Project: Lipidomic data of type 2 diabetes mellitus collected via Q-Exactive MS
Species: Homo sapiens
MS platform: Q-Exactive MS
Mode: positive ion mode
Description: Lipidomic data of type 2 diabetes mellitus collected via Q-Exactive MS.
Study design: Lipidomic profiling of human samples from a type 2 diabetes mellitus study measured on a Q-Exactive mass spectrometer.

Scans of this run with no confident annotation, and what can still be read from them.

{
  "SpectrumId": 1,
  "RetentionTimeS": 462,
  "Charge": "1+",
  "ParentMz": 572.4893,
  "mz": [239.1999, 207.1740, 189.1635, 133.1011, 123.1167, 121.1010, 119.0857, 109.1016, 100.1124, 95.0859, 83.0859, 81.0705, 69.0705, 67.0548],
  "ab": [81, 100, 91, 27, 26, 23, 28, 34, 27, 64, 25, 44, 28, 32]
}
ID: Small ions: 133.1011 C10H13+, 123.1167 C9H15+, 121.1010 C9H13+, 119.0857 C9H11+, 109.1016 C8H13+, 100.1124 C6H14N+, 95.0859 C7H11+, 83.0859 C6H11+, 81.0705 C6H9+, 69.0705 C5H9+, 67.0548 C5H7+.

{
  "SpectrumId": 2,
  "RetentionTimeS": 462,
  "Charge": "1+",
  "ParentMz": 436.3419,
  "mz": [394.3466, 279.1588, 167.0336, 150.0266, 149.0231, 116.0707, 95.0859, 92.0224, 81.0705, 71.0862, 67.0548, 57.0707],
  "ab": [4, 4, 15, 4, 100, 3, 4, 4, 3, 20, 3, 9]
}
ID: C26H46NO4+; most likely C26H42O4 as [M+NH4]+. No structure assigned. Likely class: Benzene and substituted derivatives. Estimated probability 0.91.
Fragment ions: m/z 279.1588 C16H23O4+; m/z 167.0336 C8H7O4+; m/z 149.0231 C8H5O3+; m/z 71.0862 C5H11+; m/z 57.0707 C4H9+
Candidates for C26H42O4 [M+NH4]+, with the chance of each: Dinonyl phthalate, CCCCCCCCCOC(=O)c1ccccc1C(=O)OCCCCCCCCC 0.11; Octyl decyl phthalate, CCCCCCCCCCOC(=O)c1ccccc1C(=O)OCCCCCCCC 0.05; 1-O-heptyl 2-O-undecyl benzene-1,2-dicarboxylate, CCCCCCCCCCCOC(=O)c1ccccc1C(=O)OCCCCCCC 0.04; bis(2-ethylheptyl) benzene-1,2-dicarboxylate, CCCCCC(CC)COC(=O)c1ccccc1C(=O)OCC(CC)CCCCC 0.03; not listed 0.77

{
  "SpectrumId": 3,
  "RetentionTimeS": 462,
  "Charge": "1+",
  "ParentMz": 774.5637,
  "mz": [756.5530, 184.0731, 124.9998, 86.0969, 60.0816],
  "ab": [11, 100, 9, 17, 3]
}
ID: C42H81NO9P+; most likely C42H80NO9P as [M+H]+. No structure assigned. Estimated probability 0.86.
Fragment ions: m/z 756.5530 C42H79NO8P+ loss of H2O; m/z 184.0731 C5H15NO4P+; m/z 124.9998 C2H6O4P+; m/z 86.0969 C5H12N+

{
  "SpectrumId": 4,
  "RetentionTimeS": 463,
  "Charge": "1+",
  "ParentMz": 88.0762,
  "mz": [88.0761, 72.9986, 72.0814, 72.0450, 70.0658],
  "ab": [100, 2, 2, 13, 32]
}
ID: C4H10NO+; most likely C4H9NO as [M+H]+. No structure assigned. Estimated probability 0.83.
Fragment ions: m/z 88.0761 C4H10NO+ (precursor); m/z 72.0450 C3H6NO+ loss of CH4; m/z 70.0658 C4H8N+ loss of H2O

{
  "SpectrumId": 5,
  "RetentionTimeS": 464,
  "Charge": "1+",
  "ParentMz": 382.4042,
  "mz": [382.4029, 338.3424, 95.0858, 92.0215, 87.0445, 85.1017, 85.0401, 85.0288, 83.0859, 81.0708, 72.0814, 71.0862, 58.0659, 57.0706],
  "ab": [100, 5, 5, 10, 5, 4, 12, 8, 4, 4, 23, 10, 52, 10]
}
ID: Small ions: 95.0858 C7H11+, 87.0445 C4H7O2+, 85.1017 C6H13+, 85.0401 C3H5N2O+, 85.0288 C4H5O2+, 83.0859 C6H11+, 72.0814 C4H10N+, 71.0862 C5H11+.

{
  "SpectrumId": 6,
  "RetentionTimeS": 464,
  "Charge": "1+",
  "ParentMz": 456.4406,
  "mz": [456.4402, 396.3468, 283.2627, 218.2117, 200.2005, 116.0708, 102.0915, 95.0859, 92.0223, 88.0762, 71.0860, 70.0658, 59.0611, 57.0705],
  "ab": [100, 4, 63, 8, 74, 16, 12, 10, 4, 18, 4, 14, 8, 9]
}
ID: Ion formula probably C28H58NO3+. Estimated probability 0.89.
Fragment ions: m/z 456.4402 C28H58NO3+ (precursor); m/z 218.2117 C12H28NO2+; m/z 200.2005 C12H26NO+; m/z 95.0859 C7H11+; m/z 71.0860 C5H11+; m/z 57.0705 C4H9+

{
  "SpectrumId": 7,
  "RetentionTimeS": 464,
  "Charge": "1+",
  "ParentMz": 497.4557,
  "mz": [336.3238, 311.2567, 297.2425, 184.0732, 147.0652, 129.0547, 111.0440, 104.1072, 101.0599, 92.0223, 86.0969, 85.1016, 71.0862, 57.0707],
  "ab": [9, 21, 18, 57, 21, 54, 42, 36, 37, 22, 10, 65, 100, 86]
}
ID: Small ions: 129.0547 C6H9O3+, 111.0440 C6H7O2+, 104.1072 C5H14NO+, 101.0599 C5H9O2+, 86.0969 C5H12N+, 85.1016 C6H13+, 71.0862 C5H11+. Possible markers: 104.1072 (choline).

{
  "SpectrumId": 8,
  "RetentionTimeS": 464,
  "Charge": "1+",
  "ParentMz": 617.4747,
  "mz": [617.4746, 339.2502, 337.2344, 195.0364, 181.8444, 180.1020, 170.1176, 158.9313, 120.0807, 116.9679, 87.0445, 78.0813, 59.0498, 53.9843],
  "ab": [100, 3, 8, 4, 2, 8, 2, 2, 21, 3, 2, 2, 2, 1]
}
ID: Small ions: 170.1176 C9H16NO2+, 120.0807 C8H10N+, 87.0445 C4H7O2+. Possible markers: 120.0807 (phenylalanine immonium).

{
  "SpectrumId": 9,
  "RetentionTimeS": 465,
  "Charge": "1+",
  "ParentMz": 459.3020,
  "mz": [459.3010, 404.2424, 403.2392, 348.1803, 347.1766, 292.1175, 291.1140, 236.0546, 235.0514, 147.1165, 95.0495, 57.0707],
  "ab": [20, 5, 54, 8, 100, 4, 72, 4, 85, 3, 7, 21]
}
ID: C28H44O3P+; most likely C28H43O3P as [M+H]+. No structure assigned.

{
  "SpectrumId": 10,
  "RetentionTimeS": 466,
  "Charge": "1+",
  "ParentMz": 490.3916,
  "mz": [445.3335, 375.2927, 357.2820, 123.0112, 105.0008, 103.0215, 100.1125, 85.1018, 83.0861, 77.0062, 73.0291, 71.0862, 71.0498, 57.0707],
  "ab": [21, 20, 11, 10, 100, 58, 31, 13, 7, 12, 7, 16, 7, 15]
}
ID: Ion formula probably C27H56NO4S+. Estimated probability 0.67.
Fragment ions: m/z 375.2927 C21H43O3S+; m/z 357.2820 C21H41O2S+; m/z 123.0112 C3H7O3S+; m/z 105.0008 C3H5O2S+; m/z 103.0215 C4H7OS+; m/z 100.1125 C6H14N+; m/z 85.1018 C6H13+; m/z 83.0861 C6H11+; m/z 77.0062 C2H5OS+; m/z 73.0291 C3H5O2+; m/z 71.0862 C5H11+; m/z 71.0498 C4H7O+; m/z 57.0707 C4H9+

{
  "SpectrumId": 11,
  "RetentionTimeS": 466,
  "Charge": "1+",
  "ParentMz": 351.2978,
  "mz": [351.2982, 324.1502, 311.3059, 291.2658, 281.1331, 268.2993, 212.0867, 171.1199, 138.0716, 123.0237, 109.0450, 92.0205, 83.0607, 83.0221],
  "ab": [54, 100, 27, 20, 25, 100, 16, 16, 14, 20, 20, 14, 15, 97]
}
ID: Small ions: 83.0607 C4H7N2+.

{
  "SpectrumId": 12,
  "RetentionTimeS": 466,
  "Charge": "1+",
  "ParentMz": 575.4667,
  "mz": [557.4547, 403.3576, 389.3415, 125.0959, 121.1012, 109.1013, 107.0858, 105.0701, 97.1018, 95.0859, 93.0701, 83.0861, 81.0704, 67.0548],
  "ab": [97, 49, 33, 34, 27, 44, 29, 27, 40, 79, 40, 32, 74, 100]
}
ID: Ion formula probably C36H63O5+.
Fragment ions: m/z 403.3576 C27H47O2+; m/z 389.3415 C26H45O2+; m/z 125.0959 C8H13O+; m/z 121.1012 C9H13+; m/z 109.1013 C8H13+; m/z 107.0858 C8H11+; m/z 105.0701 C8H9+; m/z 97.1018 C7H13+; m/z 95.0859 C7H11+; m/z 93.0701 C7H9+; m/z 83.0861 C6H11+; m/z 81.0704 C6H9+; m/z 67.0548 C5H7+

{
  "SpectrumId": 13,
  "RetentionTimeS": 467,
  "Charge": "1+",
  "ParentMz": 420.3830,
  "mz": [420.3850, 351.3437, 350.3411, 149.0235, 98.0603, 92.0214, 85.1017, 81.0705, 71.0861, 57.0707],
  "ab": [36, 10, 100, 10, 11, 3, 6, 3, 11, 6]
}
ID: Small ions: 98.0603 C5H8NO+, 85.1017 C6H13+, 71.0861 C5H11+.

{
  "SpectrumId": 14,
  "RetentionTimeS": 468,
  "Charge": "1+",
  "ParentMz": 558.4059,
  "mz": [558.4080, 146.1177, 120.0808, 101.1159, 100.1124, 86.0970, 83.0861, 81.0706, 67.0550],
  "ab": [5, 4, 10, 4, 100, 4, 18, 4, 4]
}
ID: Small ions: 120.0808 C8H10N+, 100.1124 C6H14N+, 83.0861 C6H11+.

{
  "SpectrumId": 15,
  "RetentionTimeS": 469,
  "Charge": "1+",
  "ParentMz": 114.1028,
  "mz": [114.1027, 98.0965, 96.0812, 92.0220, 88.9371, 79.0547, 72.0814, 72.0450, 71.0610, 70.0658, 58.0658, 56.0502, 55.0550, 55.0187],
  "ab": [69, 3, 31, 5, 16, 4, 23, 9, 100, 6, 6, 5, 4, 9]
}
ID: C5H12N3+; most likely C5H11N3 as [M+H]+. No structure assigned. Estimated probability 0.73.
Fragment ions: m/z 114.1027 C5H12N3+ (precursor); m/z 72.0814 C4H10N+ loss of CH2N2; m/z 71.0610 C3H7N2+ loss of C2H5N; m/z 70.0658 C4H8N+ loss of CH4N2; m/z 58.0658 C3H8N+ loss of C2H4N2; m/z 56.0502 C3H6N+ loss of C2H6N2

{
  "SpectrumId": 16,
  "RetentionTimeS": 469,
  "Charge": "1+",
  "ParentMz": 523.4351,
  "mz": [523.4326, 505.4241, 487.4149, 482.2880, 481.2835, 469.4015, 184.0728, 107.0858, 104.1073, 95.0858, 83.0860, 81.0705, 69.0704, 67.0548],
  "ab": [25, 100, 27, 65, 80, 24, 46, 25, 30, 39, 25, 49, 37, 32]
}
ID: Precursor loses 2 H2O to 487.4149. Small ions: 107.0858 C8H11+, 104.1073 C5H14NO+, 95.0858 C7H11+, 83.0860 C6H11+, 81.0705 C6H9+, 69.0704 C5H9+, 67.0548 C5H7+. Possible markers: 104.1073 (choline).

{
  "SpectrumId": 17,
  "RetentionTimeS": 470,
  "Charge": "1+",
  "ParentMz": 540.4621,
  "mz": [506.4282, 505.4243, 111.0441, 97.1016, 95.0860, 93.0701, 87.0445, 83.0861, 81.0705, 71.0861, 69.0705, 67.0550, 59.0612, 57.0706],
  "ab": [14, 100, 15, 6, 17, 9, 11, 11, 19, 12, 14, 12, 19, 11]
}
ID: Ion formula probably C32H62NO5+.

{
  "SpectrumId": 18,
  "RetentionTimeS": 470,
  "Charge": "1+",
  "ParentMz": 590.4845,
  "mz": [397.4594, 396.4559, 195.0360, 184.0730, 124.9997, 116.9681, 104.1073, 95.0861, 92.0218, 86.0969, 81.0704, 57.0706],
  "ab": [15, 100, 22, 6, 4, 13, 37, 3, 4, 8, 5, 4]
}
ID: Small ions: 104.1073 C5H14NO+, 86.0969 C5H12N+. Possible markers: 104.1073 (choline).

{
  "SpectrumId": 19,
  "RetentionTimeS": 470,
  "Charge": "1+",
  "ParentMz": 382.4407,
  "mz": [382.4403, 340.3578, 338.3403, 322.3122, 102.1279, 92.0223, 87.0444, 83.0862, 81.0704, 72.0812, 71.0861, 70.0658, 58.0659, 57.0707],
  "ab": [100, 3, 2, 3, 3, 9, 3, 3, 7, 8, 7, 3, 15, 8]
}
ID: Ion formula probably C26H56N+. This scan alone may not settle the call.

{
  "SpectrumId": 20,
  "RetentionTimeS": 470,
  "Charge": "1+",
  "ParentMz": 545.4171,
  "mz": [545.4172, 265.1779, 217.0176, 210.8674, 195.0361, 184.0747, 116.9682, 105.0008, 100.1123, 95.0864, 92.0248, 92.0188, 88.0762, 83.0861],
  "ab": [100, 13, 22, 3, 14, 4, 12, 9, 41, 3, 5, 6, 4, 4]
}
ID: Ion formula probably C32H58NaO5+. This ion alone may not settle the call.

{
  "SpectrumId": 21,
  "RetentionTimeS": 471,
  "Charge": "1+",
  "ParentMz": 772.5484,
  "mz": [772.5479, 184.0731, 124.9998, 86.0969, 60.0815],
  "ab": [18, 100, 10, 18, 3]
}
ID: Probably PC 34:3;O, C42H78NO9P, as [M+H]+. Estimated probability 0.87.
Fragment ions: m/z 772.5479 C42H79NO9P+ (precursor); m/z 184.0731 C5H15NO4P+; m/z 124.9998 C2H6O4P+; m/z 86.0969 C5H12N+

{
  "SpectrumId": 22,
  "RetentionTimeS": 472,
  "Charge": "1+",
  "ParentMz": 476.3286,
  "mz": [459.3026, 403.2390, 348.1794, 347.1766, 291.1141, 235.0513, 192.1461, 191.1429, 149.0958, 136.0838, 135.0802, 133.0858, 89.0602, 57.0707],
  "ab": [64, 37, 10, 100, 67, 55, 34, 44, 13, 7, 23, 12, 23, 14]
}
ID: Ion formula probably C28H47NO3P+.

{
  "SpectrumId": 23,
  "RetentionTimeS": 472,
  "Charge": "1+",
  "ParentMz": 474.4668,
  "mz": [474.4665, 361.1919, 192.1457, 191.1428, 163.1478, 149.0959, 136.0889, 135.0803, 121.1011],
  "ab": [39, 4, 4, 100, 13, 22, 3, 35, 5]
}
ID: Small ions: 135.0803 C9H11O+, 121.1011 C9H13+.

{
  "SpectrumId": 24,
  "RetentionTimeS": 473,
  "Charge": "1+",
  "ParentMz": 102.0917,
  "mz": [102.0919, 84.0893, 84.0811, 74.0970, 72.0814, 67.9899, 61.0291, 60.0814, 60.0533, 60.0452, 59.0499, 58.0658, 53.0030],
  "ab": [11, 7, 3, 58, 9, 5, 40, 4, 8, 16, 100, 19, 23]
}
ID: Ion formula probably C5H12NO+. Estimated probability 0.90.
Fragment ions: m/z 102.0919 C5H12NO+ (precursor); m/z 74.0970 C4H12N+ loss of CO; m/z 72.0814 C4H10N+ loss of CH2O; m/z 60.0452 C2H6NO+ loss of C3H6; m/z 59.0499 C3H7O+ loss of C2H5N; m/z 58.0658 C3H8N+ loss of C2H4O

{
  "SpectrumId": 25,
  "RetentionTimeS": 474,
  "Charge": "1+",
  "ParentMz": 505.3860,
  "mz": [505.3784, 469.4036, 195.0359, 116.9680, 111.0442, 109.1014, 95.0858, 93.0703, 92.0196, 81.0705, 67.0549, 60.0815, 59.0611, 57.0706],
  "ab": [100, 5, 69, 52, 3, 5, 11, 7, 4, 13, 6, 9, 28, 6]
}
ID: Small ions: 109.1014 C8H13+, 95.0858 C7H11+, 93.0703 C7H9+, 81.0705 C6H9+.

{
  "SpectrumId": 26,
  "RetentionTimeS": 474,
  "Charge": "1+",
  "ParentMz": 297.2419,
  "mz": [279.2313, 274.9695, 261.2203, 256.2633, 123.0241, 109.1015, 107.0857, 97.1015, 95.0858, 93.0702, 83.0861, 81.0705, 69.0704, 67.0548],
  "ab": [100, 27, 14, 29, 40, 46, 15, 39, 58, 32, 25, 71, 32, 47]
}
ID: Ion formula C18H33O3+; adduct and structure open. Estimated probability 1.00.
Fragment ions: m/z 109.1015 C8H13+; m/z 107.0857 C8H11+; m/z 97.1015 C7H13+; m/z 95.0858 C7H11+; m/z 93.0702 C7H9+; m/z 83.0861 C6H11+; m/z 81.0705 C6H9+; m/z 69.0704 C5H9+; m/z 67.0548 C5H7+

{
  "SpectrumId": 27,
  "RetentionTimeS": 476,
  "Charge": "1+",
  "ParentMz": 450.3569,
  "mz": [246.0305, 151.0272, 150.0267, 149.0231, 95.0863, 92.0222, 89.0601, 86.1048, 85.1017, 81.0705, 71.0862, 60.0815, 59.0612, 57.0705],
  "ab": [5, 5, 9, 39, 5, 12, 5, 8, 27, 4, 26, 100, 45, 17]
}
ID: Ion formula probably C27H48NO4+. This ion alone may not settle the call. Estimated probability 0.75.
Fragment ions: m/z 149.0231 C8H5O3+; m/z 95.0863 C7H11+; m/z 85.1017 C6H13+; m/z 81.0705 C6H9+; m/z 71.0862 C5H11+; m/z 57.0705 C4H9+

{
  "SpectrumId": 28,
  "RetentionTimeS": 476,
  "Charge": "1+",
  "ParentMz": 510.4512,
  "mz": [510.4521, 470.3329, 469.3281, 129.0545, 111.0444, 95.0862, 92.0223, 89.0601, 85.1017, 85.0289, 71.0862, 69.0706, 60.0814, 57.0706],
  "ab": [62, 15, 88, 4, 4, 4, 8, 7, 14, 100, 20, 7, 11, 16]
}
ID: A weak lead: CAR 24:1, C31H60NO4, [M]+. The call may need more than this one scan. Estimated probability 0.59.
Fragment ions: m/z 510.4521 C31H60NO4+ (precursor); m/z 129.0545 C6H9O3+; m/z 95.0862 C7H11+; m/z 85.1017 C6H13+; m/z 85.0289 C4H5O2+; m/z 71.0862 C5H11+; m/z 69.0706 C5H9+; m/z 60.0814 C3H10N+; m/z 57.0706 C4H9+

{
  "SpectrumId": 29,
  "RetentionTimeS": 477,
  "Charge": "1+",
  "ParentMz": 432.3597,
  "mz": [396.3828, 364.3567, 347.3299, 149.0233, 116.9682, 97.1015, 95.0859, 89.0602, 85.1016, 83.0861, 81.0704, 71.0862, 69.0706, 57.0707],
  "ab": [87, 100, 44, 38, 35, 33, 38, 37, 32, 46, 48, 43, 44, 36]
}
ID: Small ions: 149.0233 C8H5O3+, 97.1015 C7H13+, 95.0859 C7H11+, 89.0602 C4H9O2+, 85.1016 C6H13+, 83.0861 C6H11+, 81.0704 C6H9+, 71.0862 C5H11+. Possible markers: 149.0233 (phthalate), 89.0602 (polyethylene glycol unit).
